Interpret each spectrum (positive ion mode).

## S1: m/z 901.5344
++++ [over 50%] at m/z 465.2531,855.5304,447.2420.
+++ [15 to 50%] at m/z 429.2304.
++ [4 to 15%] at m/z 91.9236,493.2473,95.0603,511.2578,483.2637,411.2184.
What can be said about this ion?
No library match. No formula scored well. Losses from the precursor: CH2O2 to 855.5304. Fragments with one fitting formula: 95.0603 C5H7N2+. tR 7.2 min.

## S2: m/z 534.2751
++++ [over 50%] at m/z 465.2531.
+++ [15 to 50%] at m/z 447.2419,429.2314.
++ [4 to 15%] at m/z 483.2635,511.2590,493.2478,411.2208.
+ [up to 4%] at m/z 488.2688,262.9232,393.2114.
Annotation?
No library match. Candidate ion formulas, none certain: C25H44NO9S+ (score 0.13, explains 85%). tR 7.2 min.

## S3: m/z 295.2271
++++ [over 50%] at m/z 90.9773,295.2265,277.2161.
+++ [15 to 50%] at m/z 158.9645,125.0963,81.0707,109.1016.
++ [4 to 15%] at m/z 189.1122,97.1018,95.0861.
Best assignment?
Likely formula C18H30O3 ([M+H]+, ion C18H31O3+). tR 7.2 min.

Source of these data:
Organism or sample type: Mus musculus
Instrument: Q Exactive
Sample: time: day 96; treatment: normal chow diet (control); extract: methanol-water (4:1); health: healthy; material: feces; method: C18 reverse phase, positive ESI, Q Exactive
Project: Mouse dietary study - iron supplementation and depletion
